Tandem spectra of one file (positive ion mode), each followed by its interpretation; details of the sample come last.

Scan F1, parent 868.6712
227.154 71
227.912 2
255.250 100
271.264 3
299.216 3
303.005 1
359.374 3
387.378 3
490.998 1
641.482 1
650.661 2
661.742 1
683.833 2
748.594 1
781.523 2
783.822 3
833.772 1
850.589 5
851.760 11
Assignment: The ion is C46H94NO13+. A better scan would help confirm this. Much of the strong signal is not assigned to this ion. RT = 43.0 min

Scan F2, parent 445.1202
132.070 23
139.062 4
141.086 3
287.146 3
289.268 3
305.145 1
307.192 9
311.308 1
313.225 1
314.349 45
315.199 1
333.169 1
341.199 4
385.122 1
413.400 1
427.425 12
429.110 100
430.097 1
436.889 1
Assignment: Reads as siloxane background ion. A better scan would help confirm this. (p = 0.93). RT = 42.8 min

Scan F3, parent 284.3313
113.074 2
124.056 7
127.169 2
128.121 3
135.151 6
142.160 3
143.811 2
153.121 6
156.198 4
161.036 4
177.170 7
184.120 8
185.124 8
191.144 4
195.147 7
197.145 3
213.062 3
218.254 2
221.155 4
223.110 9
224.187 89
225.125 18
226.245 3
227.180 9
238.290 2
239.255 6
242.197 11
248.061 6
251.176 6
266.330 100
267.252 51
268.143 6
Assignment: Ion formula probably C19H42N+. Much of the strong signal is not assigned to this ion. RT = 42.7 min

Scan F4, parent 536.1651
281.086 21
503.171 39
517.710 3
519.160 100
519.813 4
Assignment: Reads as siloxane background ion. A better scan would help confirm this. (p = 0.93). RT = 43.0 min

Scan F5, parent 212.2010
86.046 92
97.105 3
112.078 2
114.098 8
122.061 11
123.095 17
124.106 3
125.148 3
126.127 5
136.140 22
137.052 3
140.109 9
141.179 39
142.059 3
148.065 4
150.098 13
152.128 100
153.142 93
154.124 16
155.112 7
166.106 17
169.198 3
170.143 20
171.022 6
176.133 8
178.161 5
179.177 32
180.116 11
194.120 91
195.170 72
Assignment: Ion formula probably C13H26NO+. Much of the strong signal is not assigned to this ion. RT = 42.6 min

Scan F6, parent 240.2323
98.096 1 C6H12N+
100.076 1
100.112 27 C6H14N+
111.091 1
123.117 2 C9H15+
125.107 1
136.112 1
141.127 3 C9H17O+ loss of C6H13N
143.118 1
164.143 3
169.133 1
180.175 1
181.169 22
194.154 1
223.180 1
240.232 100 C15H30NO+ precursor
Assignment: Ion formula probably C15H30NO+. (p = 0.64). RT = 42.7 min

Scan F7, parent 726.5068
184.076 100 C12H10NO+
184.887 7
227.271 3
308.369 4
377.273 2
378.370 3
403.346 2
460.508 4
476.385 4
499.360 3
538.500 2
543.518 3
553.341 7
562.828 3
576.130 2
579.521 2
597.710 2
614.425 5
615.580 2
623.496 2
627.588 2
628.631 15
641.310 7
653.472 2
663.573 5
665.965 5
666.700 12
667.639 17
668.636 3
669.592 3
680.824 2
690.372 5
691.581 4
696.387 2
708.633 19
709.646 15
Assignment: Likely formula C40H72NO8P ([M+H]+, ion C40H73NO8P+). (p = 0.77). RT = 42.9 min

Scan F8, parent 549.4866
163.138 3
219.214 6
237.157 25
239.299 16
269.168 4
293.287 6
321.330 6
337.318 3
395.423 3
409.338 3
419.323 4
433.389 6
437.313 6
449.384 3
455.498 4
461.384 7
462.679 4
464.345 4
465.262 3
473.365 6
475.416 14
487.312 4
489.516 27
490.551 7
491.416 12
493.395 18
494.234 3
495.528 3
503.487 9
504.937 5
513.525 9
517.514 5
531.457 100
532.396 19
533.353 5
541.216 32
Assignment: The ion is C35H65O4+. A better scan would help confirm this. Much of the strong signal is not assigned to this ion. RT = 43.1 min

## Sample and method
Source: Homo sapiens
MS platform: LTQ Orbitrap Velos
Sample: material: primary lung fibroblasts; method: lipidomics LC-MS/MS, HSST3 column, positive mode; treatment: icMERS-CoV infection; time: 0 h
Dataset: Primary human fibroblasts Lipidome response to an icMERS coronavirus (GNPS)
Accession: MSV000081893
